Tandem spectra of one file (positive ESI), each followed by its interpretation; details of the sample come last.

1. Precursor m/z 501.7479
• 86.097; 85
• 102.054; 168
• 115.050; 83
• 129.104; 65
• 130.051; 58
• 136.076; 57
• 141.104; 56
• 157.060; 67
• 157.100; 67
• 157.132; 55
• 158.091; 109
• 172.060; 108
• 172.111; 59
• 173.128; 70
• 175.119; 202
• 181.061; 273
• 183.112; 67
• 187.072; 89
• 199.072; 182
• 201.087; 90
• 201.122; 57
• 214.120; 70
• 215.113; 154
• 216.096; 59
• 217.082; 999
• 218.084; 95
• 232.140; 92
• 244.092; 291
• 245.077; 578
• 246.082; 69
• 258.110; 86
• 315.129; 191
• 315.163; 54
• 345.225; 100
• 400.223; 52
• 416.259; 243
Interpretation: By mass alone: 141.104 C7H13N2O+, 130.051 C5H8NO3+, 129.104 C6H13N2O+, 115.050 C4H7N2O2+, 86.097 C5H12N+. Retention time: 157 s.

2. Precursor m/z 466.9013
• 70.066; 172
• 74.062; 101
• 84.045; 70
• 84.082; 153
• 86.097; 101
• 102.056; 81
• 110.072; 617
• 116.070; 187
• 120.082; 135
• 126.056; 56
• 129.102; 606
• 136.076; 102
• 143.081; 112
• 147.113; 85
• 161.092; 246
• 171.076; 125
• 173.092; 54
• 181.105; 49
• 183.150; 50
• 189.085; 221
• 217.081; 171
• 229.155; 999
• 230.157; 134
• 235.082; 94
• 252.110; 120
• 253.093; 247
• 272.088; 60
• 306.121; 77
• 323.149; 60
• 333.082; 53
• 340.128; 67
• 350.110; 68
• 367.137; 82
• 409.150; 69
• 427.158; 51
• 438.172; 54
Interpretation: By mass alone: 161.092 C6H13N2O3+, 147.113 C6H15N2O2+, 120.082 C8H10N+, 116.070 C5H10NO2+, 102.056 C4H8NO2+, 86.097 C5H12N+, 84.082 C5H10N+, 84.045 C4H6NO+, 70.066 C4H8N+. Possible markers: 84.082 (lysine or pipecolate immonium), 70.066 (proline immonium). Retention time: 168 s.

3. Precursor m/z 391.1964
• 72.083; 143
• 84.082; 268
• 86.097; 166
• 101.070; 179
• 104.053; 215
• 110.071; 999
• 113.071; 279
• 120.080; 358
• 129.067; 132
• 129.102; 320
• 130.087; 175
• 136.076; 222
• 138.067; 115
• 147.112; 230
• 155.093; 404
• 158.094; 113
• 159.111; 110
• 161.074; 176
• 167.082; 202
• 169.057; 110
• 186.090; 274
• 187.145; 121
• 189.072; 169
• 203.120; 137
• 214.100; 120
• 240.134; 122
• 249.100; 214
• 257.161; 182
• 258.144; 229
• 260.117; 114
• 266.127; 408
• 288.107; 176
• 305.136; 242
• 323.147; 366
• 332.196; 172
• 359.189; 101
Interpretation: By mass alone: 155.093 C6H11N4O+, 120.080 C8H10N+, 113.071 C5H9N2O+, 86.097 C5H12N+, 84.082 C5H10N+. Possible markers: 120.080 (phenylalanine immonium), 86.097 (leucine or isoleucine immonium), 84.082 (lysine or pipecolate immonium). Retention time: 162 s.

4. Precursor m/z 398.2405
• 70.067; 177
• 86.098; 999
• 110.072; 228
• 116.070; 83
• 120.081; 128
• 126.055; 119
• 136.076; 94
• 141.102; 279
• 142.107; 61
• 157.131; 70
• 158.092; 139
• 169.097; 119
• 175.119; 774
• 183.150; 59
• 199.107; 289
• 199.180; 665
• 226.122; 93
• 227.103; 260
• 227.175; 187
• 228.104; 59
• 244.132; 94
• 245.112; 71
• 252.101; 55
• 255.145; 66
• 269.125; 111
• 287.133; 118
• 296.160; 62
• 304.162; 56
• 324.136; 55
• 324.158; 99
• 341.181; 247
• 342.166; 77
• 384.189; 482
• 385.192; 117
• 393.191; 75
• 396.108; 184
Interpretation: By mass alone: 158.092 C6H12N3O2+, 120.081 C8H10N+, 86.098 C5H12N+. Possible markers: 86.098 (leucine or isoleucine immonium). Retention time: 160 s.

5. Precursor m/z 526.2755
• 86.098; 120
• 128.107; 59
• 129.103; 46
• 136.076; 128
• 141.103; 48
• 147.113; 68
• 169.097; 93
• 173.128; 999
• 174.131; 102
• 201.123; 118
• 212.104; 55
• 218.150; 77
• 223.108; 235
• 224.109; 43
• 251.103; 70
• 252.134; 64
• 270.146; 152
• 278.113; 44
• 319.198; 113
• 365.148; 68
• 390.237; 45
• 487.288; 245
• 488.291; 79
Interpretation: By mass alone: 147.113 C6H15N2O2+, 86.098 C5H12N+. Ranked ion formulas (unconfirmed): C29H40N3O4S+ (score 0.09, explains 89%). Retention time: 160 s.

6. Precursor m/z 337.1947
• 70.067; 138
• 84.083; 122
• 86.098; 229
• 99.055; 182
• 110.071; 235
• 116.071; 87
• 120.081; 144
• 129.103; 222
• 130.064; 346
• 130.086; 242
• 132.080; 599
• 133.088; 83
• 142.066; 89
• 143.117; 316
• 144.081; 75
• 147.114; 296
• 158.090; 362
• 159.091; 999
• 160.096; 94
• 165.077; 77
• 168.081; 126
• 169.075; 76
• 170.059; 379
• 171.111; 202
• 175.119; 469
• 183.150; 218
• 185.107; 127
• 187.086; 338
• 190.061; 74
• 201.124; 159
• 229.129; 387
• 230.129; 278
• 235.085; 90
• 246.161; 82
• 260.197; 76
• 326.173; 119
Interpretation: By mass alone: 144.081 C10H10N+, 142.066 C10H8N+, 120.081 C8H10N+, 116.071 C5H10NO2+, 99.055 C4H7N2O+, 86.098 C5H12N+. Possible markers: 86.098 (leucine or isoleucine immonium). Retention time: 163 s.

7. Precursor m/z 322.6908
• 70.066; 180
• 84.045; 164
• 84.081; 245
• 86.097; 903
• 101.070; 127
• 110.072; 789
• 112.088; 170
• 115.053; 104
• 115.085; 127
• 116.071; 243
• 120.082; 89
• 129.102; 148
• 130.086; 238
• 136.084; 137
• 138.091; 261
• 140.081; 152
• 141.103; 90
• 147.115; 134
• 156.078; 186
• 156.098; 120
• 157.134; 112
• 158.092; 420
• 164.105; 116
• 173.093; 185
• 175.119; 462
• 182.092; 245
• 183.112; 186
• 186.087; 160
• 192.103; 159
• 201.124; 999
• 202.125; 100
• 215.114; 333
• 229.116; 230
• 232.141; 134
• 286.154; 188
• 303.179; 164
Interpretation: By mass alone: 120.082 C8H10N+, 116.071 C5H10NO2+, 86.097 C5H12N+, 84.081 C5H10N+, 84.045 C4H6NO+, 70.066 C4H8N+. Possible markers: 86.097 (leucine or isoleucine immonium), 84.081 (lysine or pipecolate immonium), 84.045 (glutamate or glutamine fragment). Retention time: 158 s.

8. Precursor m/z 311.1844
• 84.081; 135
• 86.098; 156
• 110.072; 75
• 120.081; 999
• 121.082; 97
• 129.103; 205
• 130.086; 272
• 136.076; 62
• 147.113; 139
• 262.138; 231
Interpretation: By mass alone: 147.113 C6H15N2O2+, 129.103 C6H13N2O+, 120.081 C8H10N+, 86.098 C5H12N+, 84.081 C5H10N+. Possible markers: 120.081 (phenylalanine immonium), 86.098 (leucine or isoleucine immonium). Retention time: 164 s.

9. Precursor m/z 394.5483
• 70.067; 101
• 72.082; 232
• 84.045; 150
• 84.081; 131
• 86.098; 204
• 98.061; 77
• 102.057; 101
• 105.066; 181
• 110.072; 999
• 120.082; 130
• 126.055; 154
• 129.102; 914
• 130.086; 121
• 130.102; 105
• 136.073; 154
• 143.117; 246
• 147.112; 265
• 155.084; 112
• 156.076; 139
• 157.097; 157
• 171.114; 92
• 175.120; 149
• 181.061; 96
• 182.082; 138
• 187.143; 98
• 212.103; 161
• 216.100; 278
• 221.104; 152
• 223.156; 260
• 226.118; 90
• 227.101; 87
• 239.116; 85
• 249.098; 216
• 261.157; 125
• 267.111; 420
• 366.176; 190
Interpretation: By mass alone: 147.112 C6H15N2O2+, 120.082 C8H10N+, 105.066 C3H9N2O2+, 86.098 C5H12N+, 84.081 C5H10N+, 84.045 C4H6NO+, 72.082 C4H10N+. Possible markers: 86.098 (leucine or isoleucine immonium). Retention time: 157 s.

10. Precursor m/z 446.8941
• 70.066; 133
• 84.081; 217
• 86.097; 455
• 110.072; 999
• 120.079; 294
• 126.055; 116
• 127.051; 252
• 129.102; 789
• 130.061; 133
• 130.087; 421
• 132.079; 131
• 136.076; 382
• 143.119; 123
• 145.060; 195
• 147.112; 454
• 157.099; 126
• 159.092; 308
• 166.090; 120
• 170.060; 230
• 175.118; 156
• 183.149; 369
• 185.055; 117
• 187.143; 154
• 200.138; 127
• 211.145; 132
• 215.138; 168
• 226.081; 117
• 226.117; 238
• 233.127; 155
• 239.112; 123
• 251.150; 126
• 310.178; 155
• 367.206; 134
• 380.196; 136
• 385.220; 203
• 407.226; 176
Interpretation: By mass alone: 159.092 C10H11N2+, 145.060 C5H9N2O3+, 143.119 C7H15N2O+, 86.097 C5H12N+, 84.081 C5H10N+, 70.066 C4H8N+. Possible markers: 159.092 (tryptophan immonium), 86.097 (leucine or isoleucine immonium), 84.081 (lysine or pipecolate immonium). Retention time: 166 s.

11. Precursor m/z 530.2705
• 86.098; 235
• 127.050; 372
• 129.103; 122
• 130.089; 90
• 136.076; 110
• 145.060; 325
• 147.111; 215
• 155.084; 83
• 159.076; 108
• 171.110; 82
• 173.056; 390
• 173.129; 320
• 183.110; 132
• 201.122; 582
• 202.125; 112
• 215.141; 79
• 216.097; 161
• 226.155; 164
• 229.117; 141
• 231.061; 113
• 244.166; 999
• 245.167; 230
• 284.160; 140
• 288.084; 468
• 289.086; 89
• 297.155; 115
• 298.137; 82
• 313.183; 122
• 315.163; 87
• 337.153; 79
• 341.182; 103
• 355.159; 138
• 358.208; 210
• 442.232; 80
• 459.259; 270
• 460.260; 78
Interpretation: By mass alone: 173.056 C6H9N2O4+, 159.076 C6H11N2O3+, 129.103 C6H13N2O+. Retention time: 158 s.

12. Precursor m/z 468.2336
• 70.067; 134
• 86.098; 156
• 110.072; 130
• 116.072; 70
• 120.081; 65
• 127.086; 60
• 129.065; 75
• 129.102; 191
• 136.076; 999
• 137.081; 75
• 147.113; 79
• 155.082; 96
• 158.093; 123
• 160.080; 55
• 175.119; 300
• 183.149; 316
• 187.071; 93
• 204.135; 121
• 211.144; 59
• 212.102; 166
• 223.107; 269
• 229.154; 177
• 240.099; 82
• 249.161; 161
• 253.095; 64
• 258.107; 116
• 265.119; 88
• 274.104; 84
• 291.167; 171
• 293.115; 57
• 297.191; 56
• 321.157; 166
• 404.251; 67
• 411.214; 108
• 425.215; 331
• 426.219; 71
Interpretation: By mass alone: 147.113 C6H15N2O2+, 120.081 C8H10N+, 86.098 C5H12N+. Possible markers: 86.098 (leucine or isoleucine immonium). Retention time: 162 s.

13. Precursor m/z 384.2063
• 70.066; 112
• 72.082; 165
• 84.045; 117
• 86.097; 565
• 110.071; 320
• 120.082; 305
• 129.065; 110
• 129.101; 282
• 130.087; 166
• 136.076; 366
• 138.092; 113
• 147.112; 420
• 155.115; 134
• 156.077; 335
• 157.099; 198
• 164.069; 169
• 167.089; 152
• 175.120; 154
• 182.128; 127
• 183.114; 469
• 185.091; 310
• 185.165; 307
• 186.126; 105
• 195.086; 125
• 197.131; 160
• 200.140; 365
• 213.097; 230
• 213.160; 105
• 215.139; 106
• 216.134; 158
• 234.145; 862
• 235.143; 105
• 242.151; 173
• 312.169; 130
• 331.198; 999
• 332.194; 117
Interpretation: By mass alone: 156.077 C6H10N3O2+, 130.087 C6H12NO2+, 120.082 C8H10N+, 86.097 C5H12N+, 84.045 C4H6NO+, 72.082 C4H10N+, 70.066 C4H8N+. Possible markers: 120.082 (phenylalanine immonium), 86.097 (leucine or isoleucine immonium). Retention time: 157 s.

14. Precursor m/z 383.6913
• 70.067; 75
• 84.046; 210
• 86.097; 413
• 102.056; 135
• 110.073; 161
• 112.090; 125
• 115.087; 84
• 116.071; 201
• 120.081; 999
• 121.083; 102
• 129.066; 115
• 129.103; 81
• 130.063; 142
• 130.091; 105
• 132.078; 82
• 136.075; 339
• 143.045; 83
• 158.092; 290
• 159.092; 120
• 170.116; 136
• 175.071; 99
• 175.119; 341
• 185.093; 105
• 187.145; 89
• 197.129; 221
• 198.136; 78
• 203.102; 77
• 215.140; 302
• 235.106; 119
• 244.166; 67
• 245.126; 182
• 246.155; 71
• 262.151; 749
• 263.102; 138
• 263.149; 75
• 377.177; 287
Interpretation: By mass alone: 159.092 C10H11N2+, 143.045 C5H7N2O3+, 129.103 C6H13N2O+, 129.066 C5H9N2O2+, 120.081 C8H10N+, 116.071 C5H10NO2+, 115.087 C5H11N2O+, 102.056 C4H8NO2+, 86.097 C5H12N+. Possible markers: 120.081 (phenylalanine immonium), 86.097 (leucine or isoleucine immonium). Retention time: 161 s.

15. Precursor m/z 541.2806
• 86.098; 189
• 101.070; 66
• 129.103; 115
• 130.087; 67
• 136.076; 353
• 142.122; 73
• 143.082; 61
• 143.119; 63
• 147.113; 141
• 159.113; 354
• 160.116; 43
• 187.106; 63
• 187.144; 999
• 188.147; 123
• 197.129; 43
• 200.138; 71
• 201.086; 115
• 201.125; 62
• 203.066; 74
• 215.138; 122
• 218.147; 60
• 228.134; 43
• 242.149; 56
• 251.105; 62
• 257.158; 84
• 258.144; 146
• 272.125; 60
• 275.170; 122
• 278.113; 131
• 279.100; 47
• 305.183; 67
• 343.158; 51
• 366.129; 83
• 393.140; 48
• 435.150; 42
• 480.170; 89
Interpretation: By mass alone: 147.113 C6H15N2O2+, 143.119 C7H15N2O+, 101.070 C4H9N2O+, 86.098 C5H12N+. Possible markers: 86.098 (leucine or isoleucine immonium). Retention time: 168 s.

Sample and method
Organism or sample type: Mus musculus
Instrument: impact
This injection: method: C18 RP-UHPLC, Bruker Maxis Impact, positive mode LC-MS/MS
